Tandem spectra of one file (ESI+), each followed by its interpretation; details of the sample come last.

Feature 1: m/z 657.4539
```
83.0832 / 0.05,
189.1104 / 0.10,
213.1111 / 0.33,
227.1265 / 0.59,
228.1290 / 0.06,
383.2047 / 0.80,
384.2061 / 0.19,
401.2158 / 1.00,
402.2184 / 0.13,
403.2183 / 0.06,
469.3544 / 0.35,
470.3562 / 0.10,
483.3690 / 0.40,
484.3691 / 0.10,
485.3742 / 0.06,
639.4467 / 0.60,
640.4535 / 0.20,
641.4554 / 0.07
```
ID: Ion formula probably C36H65O10+. tR 477 s.
Peak assignments: 213.1111 C11H17O4+ | 227.1265 C12H19O4+ | 383.2047 C20H31O7+ | 401.2158 C20H33O8+ | 469.3544 C27H49O6+ | 483.3690 C28H51O6+ | 639.4467 C36H63O9+ | 640.4535 C36H64O9+•

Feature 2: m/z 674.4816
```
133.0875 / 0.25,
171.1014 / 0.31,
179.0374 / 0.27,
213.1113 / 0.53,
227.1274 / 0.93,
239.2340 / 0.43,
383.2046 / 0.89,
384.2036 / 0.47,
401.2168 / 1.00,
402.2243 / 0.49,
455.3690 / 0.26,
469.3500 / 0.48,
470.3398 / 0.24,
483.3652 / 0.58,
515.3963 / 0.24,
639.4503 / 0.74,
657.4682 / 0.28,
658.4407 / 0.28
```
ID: The ion is C36H68NO10+. This scan alone may not settle the call. Estimated probability 0.92. tR 477 s.
Peak assignments: 171.1014 C9H15O3+ | 213.1113 C11H17O4+ | 227.1274 C12H19O4+ | 401.2168 C20H33O8+ | 402.2243 C20H34O8+• | 469.3500 C27H49O6+ | 483.3652 C28H51O6+ | 515.3963 C29H55O7+ | 639.4503 C36H63O9+

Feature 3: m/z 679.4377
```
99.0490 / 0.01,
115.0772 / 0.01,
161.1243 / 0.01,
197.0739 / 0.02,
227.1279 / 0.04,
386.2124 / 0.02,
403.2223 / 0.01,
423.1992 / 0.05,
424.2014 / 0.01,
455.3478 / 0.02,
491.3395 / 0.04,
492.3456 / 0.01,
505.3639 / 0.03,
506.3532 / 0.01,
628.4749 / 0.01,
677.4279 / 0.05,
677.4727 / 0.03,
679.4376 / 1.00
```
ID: Ion formula probably C36H64NaO10+. Estimated probability 0.58. tR 478 s.
Peak assignments: 227.1279 C12H19O4+ | 423.1992 C20H32NaO8+ | 455.3478 C28H48NaO3+ | 491.3395 C29H47O6+ | 505.3639 C34H49O3+ | 679.4376 precursor

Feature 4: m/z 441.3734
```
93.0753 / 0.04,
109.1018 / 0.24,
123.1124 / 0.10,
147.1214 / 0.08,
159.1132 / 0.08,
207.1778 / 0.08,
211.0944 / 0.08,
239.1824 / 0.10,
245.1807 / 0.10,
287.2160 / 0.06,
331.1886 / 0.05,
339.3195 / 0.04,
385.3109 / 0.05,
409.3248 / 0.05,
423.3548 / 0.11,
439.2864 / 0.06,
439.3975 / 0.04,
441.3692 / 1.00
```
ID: Ion formula probably C30H49O2+. tR 479 s.

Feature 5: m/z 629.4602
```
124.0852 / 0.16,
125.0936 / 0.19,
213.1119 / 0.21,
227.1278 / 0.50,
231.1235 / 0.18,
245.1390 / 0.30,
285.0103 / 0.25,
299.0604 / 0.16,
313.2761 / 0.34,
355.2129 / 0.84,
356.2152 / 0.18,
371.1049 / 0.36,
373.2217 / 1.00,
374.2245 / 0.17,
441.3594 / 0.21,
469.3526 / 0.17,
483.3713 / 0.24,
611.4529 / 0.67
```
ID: Ion formula probably C35H65O9+. This scan alone may not settle the call. Estimated probability 0.81. tR 481 s.
Peak assignments: 213.1119 C11H17O4+ | 227.1278 C12H19O4+ | 231.1235 C11H19O5+ | 245.1390 C12H21O5+ | 355.2129 C19H31O6+ | 373.2217 C19H33O7+ | 441.3594 C26H49O5+ | 469.3526 C27H49O6+ | 483.3713 C28H51O6+ | 611.4529 C35H63O8+

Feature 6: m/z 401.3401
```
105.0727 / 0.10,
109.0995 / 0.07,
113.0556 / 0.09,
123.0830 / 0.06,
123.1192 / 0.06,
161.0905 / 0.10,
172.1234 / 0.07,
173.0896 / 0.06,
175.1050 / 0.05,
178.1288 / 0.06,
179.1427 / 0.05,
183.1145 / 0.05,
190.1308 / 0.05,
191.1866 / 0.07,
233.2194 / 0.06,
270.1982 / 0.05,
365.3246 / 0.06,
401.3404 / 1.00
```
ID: The ion is C27H45O2+. This scan alone may not settle the call. tR 481 s.

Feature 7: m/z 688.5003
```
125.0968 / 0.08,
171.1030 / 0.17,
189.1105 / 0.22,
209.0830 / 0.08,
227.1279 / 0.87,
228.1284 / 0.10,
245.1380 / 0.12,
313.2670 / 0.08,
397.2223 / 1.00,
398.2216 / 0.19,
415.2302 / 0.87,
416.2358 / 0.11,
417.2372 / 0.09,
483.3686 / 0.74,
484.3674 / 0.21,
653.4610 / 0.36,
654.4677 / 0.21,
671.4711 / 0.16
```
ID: The ion is C37H70NO10+. Estimated probability 0.96. tR 484 s.
Peak assignments: 125.0968 C8H13O+ | 171.1030 C12H13N+• | 189.1105 C9H17O4+ | 227.1279 C12H19O4+ | 245.1380 C12H21O5+ | 415.2302 C21H35O8+ | 483.3686 C28H51O6+ | 653.4610 C37H65O9+ | 654.4677 C37H66O9+• | 671.4711 C37H67O10+

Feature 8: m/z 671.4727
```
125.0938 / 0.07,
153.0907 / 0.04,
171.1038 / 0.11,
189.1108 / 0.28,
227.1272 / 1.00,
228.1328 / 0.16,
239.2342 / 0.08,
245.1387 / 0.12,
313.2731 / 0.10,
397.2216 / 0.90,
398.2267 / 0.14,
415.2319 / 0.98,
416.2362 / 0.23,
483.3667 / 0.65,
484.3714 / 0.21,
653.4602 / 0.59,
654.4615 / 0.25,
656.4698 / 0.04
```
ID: Ion formula probably C37H67O10+. tR 485 s.
Peak assignments: 153.0907 C9H13O2+ | 189.1108 C9H17O4+ | 227.1272 C12H19O4+ | 245.1387 C12H21O5+ | 313.2731 C19H37O3+ | 397.2216 C21H33O7+ | 415.2319 C21H35O8+ | 483.3667 C28H51O6+ | 653.4602 C37H65O9+

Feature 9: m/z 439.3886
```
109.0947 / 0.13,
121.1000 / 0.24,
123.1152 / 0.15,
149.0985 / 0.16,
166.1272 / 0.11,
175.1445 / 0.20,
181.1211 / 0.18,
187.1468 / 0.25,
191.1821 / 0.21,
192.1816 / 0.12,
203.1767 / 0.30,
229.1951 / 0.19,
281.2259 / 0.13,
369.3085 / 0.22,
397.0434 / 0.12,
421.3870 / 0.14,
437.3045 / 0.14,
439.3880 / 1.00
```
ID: Ranked ion formulas (unconfirmed): C26H51N2O3+ (45% of fragment height). tR 485 s.

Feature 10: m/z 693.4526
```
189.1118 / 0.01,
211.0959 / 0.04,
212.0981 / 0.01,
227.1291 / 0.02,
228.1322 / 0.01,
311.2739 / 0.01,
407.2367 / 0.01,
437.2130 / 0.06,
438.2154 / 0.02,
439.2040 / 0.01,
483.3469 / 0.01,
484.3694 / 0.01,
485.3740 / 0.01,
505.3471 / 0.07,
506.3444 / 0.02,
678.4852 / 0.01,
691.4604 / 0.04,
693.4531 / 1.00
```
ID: Ion formula probably C37H66NaO10+. tR 485 s.
Peak assignments: 189.1118 C9H17O4+ | 211.0959 C11H15O4+ | 227.1291 C12H19O4+ | 311.2739 C23H35+ | 437.2130 C21H34NaO8+ | 483.3469 C29H48NaO4+ | 505.3471 C28H50NaO6+ | 693.4531 precursor

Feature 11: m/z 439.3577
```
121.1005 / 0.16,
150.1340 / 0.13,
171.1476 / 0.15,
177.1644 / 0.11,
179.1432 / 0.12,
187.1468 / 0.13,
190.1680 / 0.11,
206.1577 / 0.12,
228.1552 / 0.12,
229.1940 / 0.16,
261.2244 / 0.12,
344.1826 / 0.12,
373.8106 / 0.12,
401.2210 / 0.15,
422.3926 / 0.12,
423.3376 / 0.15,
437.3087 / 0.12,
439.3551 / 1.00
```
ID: Ion formula probably C30H47O2+. tR 487 s.

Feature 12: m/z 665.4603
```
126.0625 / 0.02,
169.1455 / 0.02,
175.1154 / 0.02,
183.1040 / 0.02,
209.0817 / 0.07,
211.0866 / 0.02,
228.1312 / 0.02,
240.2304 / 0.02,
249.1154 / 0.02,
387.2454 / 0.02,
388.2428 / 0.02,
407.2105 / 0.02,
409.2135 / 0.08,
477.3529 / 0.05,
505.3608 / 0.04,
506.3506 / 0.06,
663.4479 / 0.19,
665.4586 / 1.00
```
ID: The ion is C36H66NaO9+. Another ion of the same compound would help confirm this. tR 488 s.

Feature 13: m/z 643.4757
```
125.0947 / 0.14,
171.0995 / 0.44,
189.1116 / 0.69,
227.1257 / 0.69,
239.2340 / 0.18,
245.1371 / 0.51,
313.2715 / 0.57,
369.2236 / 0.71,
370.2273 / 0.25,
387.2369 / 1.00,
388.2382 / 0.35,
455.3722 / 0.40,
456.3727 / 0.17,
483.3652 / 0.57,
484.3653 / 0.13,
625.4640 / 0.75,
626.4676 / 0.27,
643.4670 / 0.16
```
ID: Ion formula probably C36H67O9+. tR 489 s.
Peak assignments: 125.0947 C8H13O+ | 189.1116 C9H17O4+ | 245.1371 C12H21O5+ | 313.2715 C19H37O3+ | 387.2369 C20H35O7+ | 455.3722 C27H51O5+ | 483.3652 C28H51O6+ | 625.4640 C36H65O8+

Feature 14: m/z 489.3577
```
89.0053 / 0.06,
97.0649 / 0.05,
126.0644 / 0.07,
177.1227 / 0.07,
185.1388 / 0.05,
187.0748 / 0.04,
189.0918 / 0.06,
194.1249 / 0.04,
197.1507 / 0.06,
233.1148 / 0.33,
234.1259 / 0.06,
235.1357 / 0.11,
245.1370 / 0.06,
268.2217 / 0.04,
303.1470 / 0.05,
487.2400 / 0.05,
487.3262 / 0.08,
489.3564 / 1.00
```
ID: Ion formula probably C30H49O5+. tR 492 s.

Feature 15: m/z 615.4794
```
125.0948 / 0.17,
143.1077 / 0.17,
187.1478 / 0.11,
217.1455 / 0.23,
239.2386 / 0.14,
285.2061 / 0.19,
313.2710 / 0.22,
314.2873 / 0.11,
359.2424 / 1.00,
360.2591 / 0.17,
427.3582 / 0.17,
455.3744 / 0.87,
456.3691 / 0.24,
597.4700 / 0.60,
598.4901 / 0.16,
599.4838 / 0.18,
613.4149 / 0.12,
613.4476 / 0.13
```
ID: Mass differences fit H2O to 597.4700. Fragments with one fitting formula: 143.1077 C8H15O2+. tR 494 s.

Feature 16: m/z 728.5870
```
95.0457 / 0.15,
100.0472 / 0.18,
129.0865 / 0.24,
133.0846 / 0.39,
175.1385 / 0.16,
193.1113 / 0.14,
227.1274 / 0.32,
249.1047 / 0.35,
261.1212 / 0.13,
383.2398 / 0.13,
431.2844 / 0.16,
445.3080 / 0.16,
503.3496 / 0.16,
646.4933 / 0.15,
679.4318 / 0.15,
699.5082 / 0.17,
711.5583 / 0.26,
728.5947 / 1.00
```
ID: Mass differences fit NH3 to 711.5583. tR 497 s.

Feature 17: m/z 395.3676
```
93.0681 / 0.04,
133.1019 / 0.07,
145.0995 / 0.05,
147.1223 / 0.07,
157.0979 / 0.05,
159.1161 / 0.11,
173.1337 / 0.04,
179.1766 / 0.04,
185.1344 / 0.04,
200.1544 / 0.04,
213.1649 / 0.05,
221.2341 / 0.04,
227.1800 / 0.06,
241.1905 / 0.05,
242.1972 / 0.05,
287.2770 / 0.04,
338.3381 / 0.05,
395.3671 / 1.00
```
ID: Ion formula probably C29H47+. This scan alone may not settle the call. tR 497 s.

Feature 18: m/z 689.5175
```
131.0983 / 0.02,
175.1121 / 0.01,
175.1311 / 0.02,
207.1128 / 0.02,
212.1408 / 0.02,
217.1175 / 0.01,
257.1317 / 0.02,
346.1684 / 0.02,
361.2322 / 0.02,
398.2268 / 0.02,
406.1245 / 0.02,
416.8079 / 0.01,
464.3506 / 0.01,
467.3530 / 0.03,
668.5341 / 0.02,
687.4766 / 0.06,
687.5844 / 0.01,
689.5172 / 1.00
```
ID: Ion formula probably C36H74NaO10+. Another ion of the same compound would help confirm this. tR 498 s.

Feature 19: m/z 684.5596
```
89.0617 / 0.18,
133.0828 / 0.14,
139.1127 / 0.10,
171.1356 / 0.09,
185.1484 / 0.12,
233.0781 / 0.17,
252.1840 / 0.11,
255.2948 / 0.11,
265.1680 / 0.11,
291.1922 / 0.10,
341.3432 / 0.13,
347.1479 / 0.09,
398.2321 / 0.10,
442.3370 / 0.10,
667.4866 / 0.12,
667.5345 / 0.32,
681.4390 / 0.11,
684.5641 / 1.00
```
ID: Ion formula probably C36H78NO10+. This scan alone may not settle the call. tR 498 s.

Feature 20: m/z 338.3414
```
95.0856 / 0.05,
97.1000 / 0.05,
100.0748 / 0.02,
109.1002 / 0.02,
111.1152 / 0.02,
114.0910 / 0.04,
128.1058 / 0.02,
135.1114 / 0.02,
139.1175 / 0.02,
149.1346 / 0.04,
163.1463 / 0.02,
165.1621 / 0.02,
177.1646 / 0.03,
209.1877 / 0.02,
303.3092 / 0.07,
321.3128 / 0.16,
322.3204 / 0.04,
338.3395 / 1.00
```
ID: Probably FA 22:1 amide, C22H43NO, as [M+H]+. Estimated probability 0.90. tR 499 s.
Peak assignments: 95.0856 C7H11+ | 97.1000 C7H13+ | 100.0748 C5H10NO+ | 109.1002 C8H13+ | 114.0910 C6H12NO+ | 128.1058 C7H14NO+ | 177.1646 C13H21+ | 321.3128 C22H41O+ | 338.3395 precursor

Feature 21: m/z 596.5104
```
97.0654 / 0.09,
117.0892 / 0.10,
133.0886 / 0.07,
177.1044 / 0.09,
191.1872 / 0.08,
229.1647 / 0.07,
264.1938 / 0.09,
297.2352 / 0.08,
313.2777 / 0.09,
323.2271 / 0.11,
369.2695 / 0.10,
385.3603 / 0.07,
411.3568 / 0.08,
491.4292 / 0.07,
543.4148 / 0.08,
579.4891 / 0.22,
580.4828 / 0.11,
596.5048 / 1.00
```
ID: Ion formula probably C32H70NO8+. This scan alone may not settle the call. tR 500 s.

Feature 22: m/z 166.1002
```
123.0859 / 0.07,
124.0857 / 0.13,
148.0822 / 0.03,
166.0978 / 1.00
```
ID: Ion formula probably C6H17NO2P+. This scan alone may not settle the call. tR 502 s.

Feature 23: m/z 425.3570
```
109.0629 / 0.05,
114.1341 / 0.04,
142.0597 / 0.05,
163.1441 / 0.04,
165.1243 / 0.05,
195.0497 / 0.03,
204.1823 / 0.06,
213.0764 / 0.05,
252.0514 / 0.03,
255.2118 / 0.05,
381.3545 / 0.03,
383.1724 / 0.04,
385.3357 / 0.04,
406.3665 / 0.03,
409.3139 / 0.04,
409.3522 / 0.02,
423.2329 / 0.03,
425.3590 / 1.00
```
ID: Ion formula probably C24H50NaO4+. Another ion of the same compound would help confirm this. tR 504 s.

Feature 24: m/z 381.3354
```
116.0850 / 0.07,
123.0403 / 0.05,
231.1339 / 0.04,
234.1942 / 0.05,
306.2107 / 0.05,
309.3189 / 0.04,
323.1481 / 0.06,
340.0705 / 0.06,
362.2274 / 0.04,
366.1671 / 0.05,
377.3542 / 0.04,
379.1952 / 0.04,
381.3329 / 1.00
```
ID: Ion formula probably C22H46NaO3+. Another ion of the same compound would help confirm this. tR 507 s.

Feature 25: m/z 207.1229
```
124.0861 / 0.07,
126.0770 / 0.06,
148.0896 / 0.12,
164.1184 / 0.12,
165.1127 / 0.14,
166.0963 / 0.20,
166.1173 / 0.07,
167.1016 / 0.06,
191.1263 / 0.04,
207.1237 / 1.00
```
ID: Ion formula probably C10H15N4O+. Estimated probability 0.86. tR 511 s.
Peak assignments: 124.0861 C6H10N3+ | 164.1184 C9H14N3+ | 165.1127 C8H13N4+ | 166.0963 C8H12N3O+ | 207.1237 precursor

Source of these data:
Organism or sample type: Homo sapiens
Mass spectrometer: maXis
Study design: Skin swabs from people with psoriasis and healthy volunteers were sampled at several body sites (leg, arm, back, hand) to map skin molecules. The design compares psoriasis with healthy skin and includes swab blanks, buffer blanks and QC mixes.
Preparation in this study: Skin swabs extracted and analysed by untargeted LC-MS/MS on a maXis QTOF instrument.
Clinical group: healthy
Material: skin swab
Title: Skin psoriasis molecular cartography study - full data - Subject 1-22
